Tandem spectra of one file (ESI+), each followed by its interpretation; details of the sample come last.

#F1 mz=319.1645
57.034 12
60.081 171 C3H10N+
85.028 999 C4H5O2+
86.032 24
130.065 843 C9H8N+
131.068 46
144.102 56 C7H14NO2+
176.070 297 C10H10NO2+
177.074 14
260.091 125 C14H14NO4+
319.165 654 C17H23N2O4+ (precursor)
Annotation: [M+H]+ of C17H22N2O4; best candidate, uncertain: C[N+](C)(C)CC(CC(=O)[O-])OC(=O)Cc1c[nH]c2ccccc12. Class: Indoles and derivatives. Confidence 0.63. RT 2.6 min.
Chance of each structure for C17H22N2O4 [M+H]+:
- 0.63 C[N+](C)(C)CC(CC(=O)[O-])OC(=O)Cc1c[nH]c2ccccc12
- 0.37 not listed

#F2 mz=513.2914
55.055 43 C4H7+
70.065 21
83.060 73 C4H7N2+
83.086 146 C6H11+
84.044 170 C4H6NO+
86.096 13
101.071 112 C4H9N2O+
111.080 227 C7H11O+
114.066 24
128.107 159 C7H14NO+
129.066 342 C5H9N2O2+
130.050 999 C5H8NO3+
131.053 25
147.076 415 C5H11N2O3+
194.118 25
211.144 48 C11H19N2O2+
212.128 49 C11H18NO3+
239.138 40 C12H19N2O3+
240.123 264 C12H18NO4+
257.149 831 C12H21N2O4+
258.152 40
269.115 11
Annotation: Best ion formula, uncertain: C24H41N4O8+. Confidence 0.89. RT 2.6 min.

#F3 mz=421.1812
61.040 999
75.044 44 C3H7O2+
81.070 27
93.070 186 C7H9+
95.085 28
105.070 24
107.085 36
111.080 37
119.086 25
121.101 306 C9H13+
123.117 30
131.085 26
133.101 44 C10H13+
139.112 84 C9H15O+
141.018 53 C6H5O4+
149.096 102 C10H13O+
167.107 298 C10H15O2+
175.148 30
185.117 33
191.143 26
193.159 25
209.154 24
Annotation: Best ion formula, uncertain: C17H29N2O10+. This ion alone may not settle the call. Confidence 0.79. RT 2.7 min.

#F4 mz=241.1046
81.070 91 C6H9+
83.086 73 C6H11+
93.070 125 C7H9+
95.086 96 C7H11+
105.033 152 C7H5O+
107.086 92 C8H11+
114.066 202
119.086 70 C9H11+
121.065 70 C8H9O+
121.101 110 C9H13+
123.117 74 C9H15+
126.055 71
130.050 202
131.086 86 C10H11+
137.096 87 C9H13O+
149.096 196 C10H13O+
153.018 156
177.091 148
194.092 130
194.117 110
223.094 88 C10H16NaO4+
241.104 999 C10H18NaO5+ (precursor)
Annotation: The ion is C10H18NaO5+. Class: Hydroxy acids and derivatives. This ion alone may not settle the call. Confidence 0.97. RT 2.7 min.

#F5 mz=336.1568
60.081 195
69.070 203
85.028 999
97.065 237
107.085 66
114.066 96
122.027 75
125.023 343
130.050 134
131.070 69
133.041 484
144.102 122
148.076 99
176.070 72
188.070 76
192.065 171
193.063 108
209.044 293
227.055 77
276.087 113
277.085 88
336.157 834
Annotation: Candidate ion formulas, none certain: C14H27NO6P+ (80% of fragment height). Small ions: 144.102 C7H14NO2+, 131.070 C6H11O3+, 130.050 C5H8NO3+, 125.023 C6H5O3+, 114.066 C4H8N3O+, 107.085 C8H11+, 97.065 C6H9O+, 85.028 C4H5O2+, 69.070 C5H9+, 60.081 C3H10N+. Often a marker: 85.028 (the acylcarnitine marker); isomers are possible. RT 2.7 min.

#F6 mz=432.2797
61.040 85
79.054 19
85.028 35
87.044 49 C4H7O2+
89.060 999 C4H9O2+ (piece *CCOCCO)
90.063 21
105.070 90 C8H9+
107.070 22
111.044 19
117.070 41 C9H9+
131.071 21
133.065 252 C9H9O+
133.086 591 C6H13O3+ (piece *CCOCCOCCO)
134.089 20
142.086 35
151.075 42 C9H11O2+
161.060 70 C10H9O2+
177.112 155 C8H17O4+ (piece *CCOCCOCCOCCO)
179.070 305 C10H11O3+
197.081 25
221.139 22
415.253 103 C18H39O10+
Annotation: [M+NH4]+ of C18H38O10, probably Nonaethylene glycol, OCCOCCOCCOCCOCCOCCOCCOCCOCCO. Class: Organooxygen compounds. Confidence 0.76. RT 2.6 min.
Chance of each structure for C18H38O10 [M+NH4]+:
- 0.76 Nonaethylene glycol, OCCOCCOCCOCCOCCOCCOCCOCCOCCO
- 0.24 not listed

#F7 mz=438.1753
91.054 132 C7H7+
95.085 135 C7H11+
98.096 84 C6H12N+
110.071 96
136.086 98
141.070 88 C11H9+
155.085 117 C12H11+
157.101 65 C12H13+
171.080 514 C12H11O+
173.096 66 C12H13O+
181.101 137 C14H13+
183.117 889 C14H15+
184.120 75
209.096 238 C15H13O+
220.108 289
226.122 224 C15H16NO+
227.107 250 C15H15O2+
235.155 162
244.133 318 C15H18NO2+
245.116 81 C15H17O3+
262.143 999 C15H20NO3+
263.148 119
Annotation: Likely formula C21H27NO9 ([M+H]+, ion C21H28NO9+). Class: Organooxygen compounds. Confidence 0.79. RT 2.7 min.

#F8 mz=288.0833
61.040 65
70.065 64 C4H8N+
81.070 67 C6H9+
93.070 71 C7H9+
105.070 133 C8H9+
116.071 316 C5H10NO2+
119.085 92 C9H11+
125.096 91 C8H13O+
131.049 71 C9H7O+
133.065 159 C9H9O+
141.016 264 C4H6NaO4+
142.062 102 C8H9NNa+
144.102 108
147.080 198 C10H11O+
151.075 69 C9H11O2+
165.091 111 C10H13O2+
175.075 97 C11H11O2+
188.068 268 C9H11NNaO2+
193.086 114 C11H13O3+
211.096 70 C11H15O4+
271.099 132
288.083 999 C13H15NNaO5+ (precursor)
Annotation: Best ion formula, uncertain: C13H15NNaO5+. The call may need more than this one scan. Confidence 0.58. RT 2.7 min.

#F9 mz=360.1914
70.065 999 C4H8N+
85.028 98 C4H5O2+
86.096 379 C5H12N+
91.054 154 C7H7+
107.085 71 C8H11+
116.070 155 C5H10NO2+
120.081 359 C8H10N+
121.101 49 C9H13+
131.085 158 C10H11+
132.102 54 C6H14NO2+
141.018 219 C6H5O4+
149.096 636 C10H13O+
155.118 71 C8H15N2O+
167.107 86 C10H15O2+
173.097 44 C12H13O+
183.100 125 C8H13N3O2+•
201.123 504 C9H17N2O3+
213.123 531 C10H17N2O3+
217.134 350 C13H17N2O+
229.118 62 C10H17N2O4+
245.128 211 C14H17N2O2+
325.128 79
Annotation: [M+H]+ of C19H25N3O4; probably Phe-Pro-Pro, NC(Cc1ccccc1)C(=O)N1CCCC1C(=O)N1CCCC1C(=O)O or a near isomer. Class: Polypeptides. Confidence 0.75. RT 2.6 min.
Chance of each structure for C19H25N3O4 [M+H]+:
- 0.75 Phe-Pro-Pro, NC(Cc1ccccc1)C(=O)N1CCCC1C(=O)N1CCCC1C(=O)O
- 0.25 not listed

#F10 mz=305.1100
60.081 102 C3H10N+
61.040 42
83.085 31
85.028 999 C4H5O2+
86.032 70
101.096 87 C6H13O+
123.053 80 C4H8N2NaO+
125.096 47 C8H13O+
130.050 54 C5H8NO3+
130.065 45 C9H8N+
143.106 35
144.101 52 C7H14NO2+
145.049 215 C6H9O4+
160.060 38
181.123 39
191.107 99 C12H15O2+
209.117 91 C12H17O3+
227.128 76
259.109 31
259.154 31
288.083 100 C13H15NNaO5+
305.110 432 C13H18N2NaO5+ (precursor)
Annotation: Likely formula C13H18N2O5 ([M+Na]+, ion C13H18N2NaO5+). Class: Carboxylic acids and derivatives. Confidence 0.74. RT 2.6 min.

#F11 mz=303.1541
60.045 39
61.040 20
70.029 65 C3H4NO+
85.028 79 C4H5O2+
86.096 687 C5H12N+
88.039 24
99.080 21
102.055 999 C4H8NO2+
103.058 19
127.039 24
130.050 36
132.102 154 C6H14NO2+
144.065 520 C6H10NO3+
145.069 22
155.118 40
172.060 253 C7H10NO4+
183.113 33
201.123 48 C9H17N2O3+
215.139 49 C10H19N2O3+
225.125 51
257.149 26
261.144 42 C11H21N2O5+
Annotation: Likely formula C13H22N2O6 ([M+H]+, ion C13H23N2O6+). Class: Carboxylic acids and derivatives. Confidence 0.90. RT 2.7 min.

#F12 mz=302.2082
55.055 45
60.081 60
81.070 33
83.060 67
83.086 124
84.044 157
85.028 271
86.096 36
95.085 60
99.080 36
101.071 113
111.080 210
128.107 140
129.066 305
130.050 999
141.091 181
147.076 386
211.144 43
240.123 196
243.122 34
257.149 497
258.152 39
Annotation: Small ions: 147.076 C5H11N2O3+, 141.091 C8H13O2+, 130.050 C5H8NO3+, 129.066 C5H9N2O2+, 128.107 C7H14NO+, 111.080 C7H11O+, 101.071 C4H9N2O+, 95.085 C7H11+, 85.028 C4H5O2+, 84.044 C4H6NO+, 83.086 C6H11+, 83.060 C4H7N2+, 60.081 C3H10N+. Often a marker: 85.028 (the acylcarnitine marker), 84.044 (glutamate or glutamine fragment); isomers are possible. RT 2.6 min.

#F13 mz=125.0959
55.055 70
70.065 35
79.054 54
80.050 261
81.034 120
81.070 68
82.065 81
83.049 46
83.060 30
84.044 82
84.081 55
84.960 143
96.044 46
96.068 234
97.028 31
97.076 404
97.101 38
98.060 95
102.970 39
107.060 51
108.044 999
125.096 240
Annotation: The ion is C8H13O+. This scan alone may not settle the call. Some main peaks are unassigned, so the spectrum may be mixed. RT 2.7 min.

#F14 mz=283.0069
61.040 62
109.065 25
117.057 178 C8H7N+•
130.050 25
134.096 20
135.100 18
137.060 35
143.073 187 C10H9N+•
145.052 19
158.084 45
167.082 31
169.052 21
187.062 31
195.975 31
209.991 41 C9H9BrN+
223.971 999 C9H7BrNO+
224.974 47
237.002 70 C10H10BrN2+
247.971 17
265.981 997 C11H9BrNO2+
266.984 52
283.007 23 C11H12BrN2O2+ (precursor)
Annotation: [M+H]+ of C11H11BrN2O2; a weak lead is 5-Bromo-tryptophan, NC(Cc1c[nH]c2ccc(Br)cc12)C(=O)O or something close to it. Class: Indoles and derivatives. Confidence 0.51. RT 2.7 min.
Chance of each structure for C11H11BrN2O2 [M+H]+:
- 0.22 5-Bromo-tryptophan, NC(Cc1c[nH]c2ccc(Br)cc12)C(=O)O
- 0.18 2-amino-3-(6-bromo-1H-indol-3-yl)propanoic acid, NC(Cc1c[nH]c2cc(Br)ccc12)C(=O)O
- 0.60 not listed

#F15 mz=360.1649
70.065 716
85.028 141 C4H5O2+
86.096 214
91.054 115 C7H7+
107.085 65 C8H11+
113.023 60 C5H5O3+
116.070 135
120.081 253
131.034 48 C5H7O4+
131.085 121 C10H11+
141.018 321 C6H5O4+
149.096 999 C10H13O+
150.099 51
159.029 63 C6H7O5+
167.107 80 C10H15O2+
173.096 96 C12H13O+
183.100 81
201.123 263
213.123 419
217.134 266
245.128 170
325.128 137 C16H21O7+
Annotation: Best ion formula, uncertain: C16H26NO8+. Confidence 0.81. RT 2.6 min.

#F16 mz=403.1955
81.070 167 C6H9+
85.028 239 C4H5O2+
95.085 165 C7H11+
99.080 190 C6H11O+
107.085 325 C8H11+
109.101 595 C8H13+
121.101 370 C9H13+
127.112 264 C8H15O+
131.085 203 C10H11+
133.101 999 C10H13+
139.112 159 C9H15O+
141.018 183 C6H5O4+
149.096 461 C10H13O+
149.133 158 C11H17+
151.112 181 C10H15O+
163.148 273 C12H19+
167.107 159 C10H15O2+
173.132 750 C13H17+
191.143 847 C13H19O+
203.128 184 C10H19O4+
209.119 203
209.153 989 C13H21O2+
Annotation: Likely formula C19H30O9 ([M+H]+, ion C19H31O9+). Confidence 0.87. RT 2.7 min.

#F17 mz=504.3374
59.049 72 C3H7O+
61.040 50
70.065 77
85.029 60 C4H5O2+
87.044 100 C4H7O2+
89.060 893 C4H9O2+
102.091 238
103.039 999 C4H7O3+
103.075 77 C5H11O2+
114.066 137
130.050 68
131.070 59 C6H11O3+
133.086 655 C6H13O3+
173.132 55 C13H17+
177.055 68 C10H9O3+
177.112 178 C8H17O4+
178.058 50
184.043 113
233.154 70 C15H21O2+
329.117 153
459.276 67
504.336 51 C22H50NO11+ (precursor)
Annotation: Best ion formula, uncertain: C22H50NO11+. Class: Organooxygen compounds. Confidence 0.76. RT 2.7 min.

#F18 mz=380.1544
72.081 229
81.070 54 C6H9+
93.070 68 C7H9+
95.085 233 C7H11+
100.075 47
114.066 77
120.081 128
121.101 60 C9H13+
123.080 152 C8H11O+
123.117 49 C9H15+
141.018 48 C6H5O4+
141.091 628 C8H13O2+
151.075 999 C9H11O2+
151.111 79 C10H15O+
166.086 111 C9H12NO2+
167.106 43 C10H15O2+
169.086 394 C9H13O3+
169.122 149 C10H17O2+
187.095 135 C9H15O4+
187.108 516
205.084 44
215.103 110
Annotation: Best ion formula, uncertain: C15H26NO10+. Confidence 0.82. RT 2.6 min.

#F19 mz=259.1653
61.040 127
71.049 108 C4H7O+
84.044 349 C4H6NO+
85.028 410 C4H5O2+
88.112 433 C5H14N+
111.080 105 C7H11O+
123.117 120 C9H15+
129.066 249 C5H9N2O2+
130.050 999 C5H8NO3+
131.053 304
138.091 182 C8H12NO+
139.075 151 C8H11O2+
147.076 254 C5H11N2O3+
148.080 120
153.138 114 C9H17N2+
154.123 599 C9H16NO+
155.052 139
171.149 258 C9H19N2O+
199.144 174 C10H19N2O2+
200.128 135 C10H18NO3+
213.160 181 C11H21N2O2+
217.155 126 C10H21N2O3+
Annotation: [M+H]+ of C12H22N2O4; probably Gln-C7:0, CCCCCCC(=O)NC(CCC(N)=O)C(=O)O or a near isomer. Class: Carboxylic acids and derivatives. Confidence 0.74. RT 2.7 min.

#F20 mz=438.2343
95.060 44 C5H7N2+
98.096 293 C6H12N+
110.071 288 C5H8N3+
119.060 30
136.087 340 C7H10N3+
138.102 24
164.082 72 C8H10N3O+
164.118 96 C9H14N3+
176.118 64 C10H14N3+
183.117 46 C14H15+
190.134 33
220.108 999 C11H14N3O2+
221.111 57
235.155 652 C12H19N4O+
236.158 42
244.133 67 C15H18NO2+
262.143 73 C15H20NO3+
263.150 213
281.160 59 C13H21N4O3+
295.176 131 C14H23N4O3+
394.245 127 C19H32N5O4+
438.239 24 C20H32N5O6+ (precursor)
Annotation: Likely formula C10H14N2O3 ([2M+NH4]+, ion C20H32N5O6+). This ion alone may not settle the call. Confidence 0.80. RT 2.6 min.

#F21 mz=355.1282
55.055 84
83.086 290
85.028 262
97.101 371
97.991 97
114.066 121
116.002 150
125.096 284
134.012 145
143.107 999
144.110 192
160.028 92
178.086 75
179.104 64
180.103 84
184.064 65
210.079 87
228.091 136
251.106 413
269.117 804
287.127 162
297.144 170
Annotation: Probably not a sample metabolite as such: calcium adduct ion, CaC13H23N4O5+. Confidence 0.53. RT 2.6 min.

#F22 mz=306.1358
81.070 257 C6H9+
93.070 179 C7H9+
95.085 402 C7H11+
105.070 116 C8H9+
107.086 149 C8H11+
119.085 199 C9H11+
121.101 581 C9H13+
123.080 121 C8H11O+
126.022 999 C2H8NO3S+
130.050 192 C5H8NO3+
130.065 998 C9H8N+
131.069 150
135.117 210 C10H15+
139.112 167 C9H15O+
145.101 398 C11H13+
148.060 179 C5H10NO4+
163.112 646 C11H15O+
181.122 390 C11H17O2+
189.102 133
217.097 166
259.110 152
306.136 211 C13H24NO5S+ (precursor)
Annotation: Best ion formula, uncertain: C13H24NO5S+. This scan alone may not settle the call. Confidence 0.60. RT 2.7 min.

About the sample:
Organism: Homo sapiens
MS platform: Q Exactive
Preparation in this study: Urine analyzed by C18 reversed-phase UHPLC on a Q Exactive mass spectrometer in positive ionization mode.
Method: C18 RP-UHPLC positive mode, Q Exactive
Clinical group: healthy
Material: urine
Study: SEED Grants - - Urine
Accession: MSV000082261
